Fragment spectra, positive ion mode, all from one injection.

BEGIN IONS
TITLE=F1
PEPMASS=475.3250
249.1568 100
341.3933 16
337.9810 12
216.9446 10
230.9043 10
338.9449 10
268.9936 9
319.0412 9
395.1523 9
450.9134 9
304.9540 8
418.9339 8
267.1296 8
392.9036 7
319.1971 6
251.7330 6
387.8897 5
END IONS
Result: Tentative composition C24H44N4NaO4+. This ion alone may not settle the call. Estimated probability 0.72. Retention time: 1.3 min.
Peaks:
m/z 249.1568 C12H22N2NaO2+

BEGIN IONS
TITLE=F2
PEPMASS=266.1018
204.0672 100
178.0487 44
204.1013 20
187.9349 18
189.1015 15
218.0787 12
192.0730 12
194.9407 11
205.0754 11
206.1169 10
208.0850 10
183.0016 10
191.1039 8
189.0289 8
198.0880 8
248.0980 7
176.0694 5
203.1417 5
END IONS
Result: Composition C13H16NO5+; not identified further. This scan alone may not settle the call. Retention time: 2.8 min.

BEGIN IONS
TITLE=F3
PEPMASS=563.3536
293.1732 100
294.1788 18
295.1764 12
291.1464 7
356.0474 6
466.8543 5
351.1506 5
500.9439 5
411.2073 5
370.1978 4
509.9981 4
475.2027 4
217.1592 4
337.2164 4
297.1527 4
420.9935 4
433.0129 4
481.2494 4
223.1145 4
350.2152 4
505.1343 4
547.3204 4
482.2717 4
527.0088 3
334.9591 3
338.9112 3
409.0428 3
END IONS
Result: Tentative composition C30H52NaO8+. This scan alone may not settle the call. Estimated probability 0.78. Retention time: 2.9 min.

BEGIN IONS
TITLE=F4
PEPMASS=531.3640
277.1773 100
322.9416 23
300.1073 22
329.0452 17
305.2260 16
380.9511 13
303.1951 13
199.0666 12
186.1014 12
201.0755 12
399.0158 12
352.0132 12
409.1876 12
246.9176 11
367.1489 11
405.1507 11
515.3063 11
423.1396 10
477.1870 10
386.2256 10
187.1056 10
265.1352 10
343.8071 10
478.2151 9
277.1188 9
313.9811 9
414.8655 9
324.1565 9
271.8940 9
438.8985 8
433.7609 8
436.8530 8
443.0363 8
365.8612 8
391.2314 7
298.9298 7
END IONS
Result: Tentative composition C30H52NaO6+. Much of the strong signal is not assigned to this ion. Retention time: 3.7 min.

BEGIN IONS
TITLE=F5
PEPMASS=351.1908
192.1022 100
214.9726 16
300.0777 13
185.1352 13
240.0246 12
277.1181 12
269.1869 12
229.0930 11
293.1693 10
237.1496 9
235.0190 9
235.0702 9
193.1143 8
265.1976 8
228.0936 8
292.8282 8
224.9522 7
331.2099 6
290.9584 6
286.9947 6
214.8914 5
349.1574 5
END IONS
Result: Tentative composition C18H27N2O5+. Estimated probability 0.81. Retention time: 3.7 min.
Peaks:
m/z 192.1022 C11H14NO2+ (loss of C7H13NO3)
m/z 235.0702 C11H11N2O4+ (loss of C7H16O)
m/z 269.1869 C14H25N2O3+ (loss of C4H2O2)
m/z 277.1181 C14H17N2O4+ (loss of C4H10O)

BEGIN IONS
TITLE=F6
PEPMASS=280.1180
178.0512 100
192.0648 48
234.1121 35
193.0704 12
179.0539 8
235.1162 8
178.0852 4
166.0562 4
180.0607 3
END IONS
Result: Composition C14H18NO5+; not identified further. This scan alone may not settle the call. Retention time: 3.7 min.

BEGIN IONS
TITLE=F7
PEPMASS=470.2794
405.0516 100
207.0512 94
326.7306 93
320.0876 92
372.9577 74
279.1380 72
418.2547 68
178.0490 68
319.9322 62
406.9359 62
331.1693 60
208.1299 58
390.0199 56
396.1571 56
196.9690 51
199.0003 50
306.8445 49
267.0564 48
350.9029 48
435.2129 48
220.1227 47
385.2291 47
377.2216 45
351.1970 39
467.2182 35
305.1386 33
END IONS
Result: Tentative composition C30H36N3O2+. This scan alone may not settle the call. Much of the strong signal is not assigned to this ion. Retention time: 3.8 min.

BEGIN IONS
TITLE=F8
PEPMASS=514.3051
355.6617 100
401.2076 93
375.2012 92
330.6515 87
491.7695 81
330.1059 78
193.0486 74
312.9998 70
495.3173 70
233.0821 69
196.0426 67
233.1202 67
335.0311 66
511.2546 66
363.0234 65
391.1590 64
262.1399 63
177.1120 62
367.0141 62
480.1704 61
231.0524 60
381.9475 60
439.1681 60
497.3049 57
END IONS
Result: Tentative composition C32H40N3O3+. This scan alone may not settle the call. Retention time: 3.9 min.

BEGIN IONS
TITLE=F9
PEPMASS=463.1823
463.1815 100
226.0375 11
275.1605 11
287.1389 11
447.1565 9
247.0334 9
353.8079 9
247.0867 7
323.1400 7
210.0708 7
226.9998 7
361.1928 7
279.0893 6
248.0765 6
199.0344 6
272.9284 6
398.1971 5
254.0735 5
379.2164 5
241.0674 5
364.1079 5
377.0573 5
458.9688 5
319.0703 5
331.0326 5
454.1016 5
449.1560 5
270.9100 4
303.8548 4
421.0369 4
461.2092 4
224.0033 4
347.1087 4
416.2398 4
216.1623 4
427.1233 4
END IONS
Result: Tentative composition C24H28N2NaO6+. This ion alone may not settle the call. Retention time: 3.9 min.

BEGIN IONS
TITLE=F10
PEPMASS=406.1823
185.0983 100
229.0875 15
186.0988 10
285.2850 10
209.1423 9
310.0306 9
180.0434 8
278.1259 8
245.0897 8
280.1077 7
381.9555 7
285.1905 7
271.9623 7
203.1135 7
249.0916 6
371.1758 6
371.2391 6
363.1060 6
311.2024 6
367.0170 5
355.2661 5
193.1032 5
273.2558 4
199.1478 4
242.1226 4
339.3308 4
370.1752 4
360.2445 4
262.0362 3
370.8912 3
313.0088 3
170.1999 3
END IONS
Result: Tentative composition C22H26F2NO4+. Estimated probability 0.87. Retention time: 4.5 min.
Peaks:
m/z 185.0983 C7H15F2O3+
m/z 193.1032 C9H15F2O2+
m/z 199.1478 C15H19+
m/z 229.0875 C11H14FO4+ (loss of C11H12FN)
m/z 249.0916 C14H14FO3+ (loss of C8H12FNO)

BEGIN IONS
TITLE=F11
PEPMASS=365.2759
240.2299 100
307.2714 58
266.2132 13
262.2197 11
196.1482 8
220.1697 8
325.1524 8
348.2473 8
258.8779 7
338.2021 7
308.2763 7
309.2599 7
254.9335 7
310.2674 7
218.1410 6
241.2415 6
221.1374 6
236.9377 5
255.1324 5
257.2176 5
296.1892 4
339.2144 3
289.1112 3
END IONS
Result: Tentative composition C19H38N2NaO3+. This ion alone may not settle the call. Retention time: 5.2 min.

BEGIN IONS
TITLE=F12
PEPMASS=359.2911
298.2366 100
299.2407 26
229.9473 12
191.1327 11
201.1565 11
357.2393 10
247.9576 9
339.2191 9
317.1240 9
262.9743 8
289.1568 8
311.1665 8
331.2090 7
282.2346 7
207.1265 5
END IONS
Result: [M+H]+ of C19H38N2O4; a weak lead is 3-hydroxytetradecanoyl ornithine, CCCCCCCCCCCC(O)CC(=O)NC(CCCN)C(=O)O or something close to it. This scan alone may not settle the call. Estimated probability 0.52. Retention time: 5.2 min.
Peaks:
m/z 298.2366 C17H32NO3+ (loss of C2H7NO)
Candidates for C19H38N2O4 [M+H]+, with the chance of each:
3-hydroxytetradecanoyl ornithine, CCCCCCCCCCCC(O)CC(=O)NC(CCCN)C(=O)O, p=0.26
not listed, p=0.74

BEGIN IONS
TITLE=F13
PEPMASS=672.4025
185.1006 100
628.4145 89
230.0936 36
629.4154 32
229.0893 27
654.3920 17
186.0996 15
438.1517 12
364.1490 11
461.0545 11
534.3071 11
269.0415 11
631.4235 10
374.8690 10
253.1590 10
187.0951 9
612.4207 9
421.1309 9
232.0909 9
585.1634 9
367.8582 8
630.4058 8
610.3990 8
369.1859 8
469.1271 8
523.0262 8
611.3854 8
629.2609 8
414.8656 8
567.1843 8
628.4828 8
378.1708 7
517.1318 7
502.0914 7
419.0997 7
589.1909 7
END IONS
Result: Losses from the precursor: H2O to 654.3920, CO2 to 628.4145. Retention time: 5.5 min.

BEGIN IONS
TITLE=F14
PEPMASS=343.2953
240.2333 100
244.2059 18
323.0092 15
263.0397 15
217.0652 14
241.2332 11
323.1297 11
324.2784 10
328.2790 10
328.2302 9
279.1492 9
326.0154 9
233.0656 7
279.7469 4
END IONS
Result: Composition C19H39N2O3+; not identified further. Retention time: 5.6 min.

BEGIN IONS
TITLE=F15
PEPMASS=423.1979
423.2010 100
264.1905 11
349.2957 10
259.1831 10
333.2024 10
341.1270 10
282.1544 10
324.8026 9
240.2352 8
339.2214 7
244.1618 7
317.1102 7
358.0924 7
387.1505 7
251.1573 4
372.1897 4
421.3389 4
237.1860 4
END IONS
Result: Tentative composition C20H32NaO8+. This ion alone may not settle the call. Retention time: 5.9 min.

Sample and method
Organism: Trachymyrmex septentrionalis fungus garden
Instrument: maXis
Material: fungus garden
Extract: dichloromethane/methanol
Method: C18 reversed phase, ESI, maXis Q-TOF
Data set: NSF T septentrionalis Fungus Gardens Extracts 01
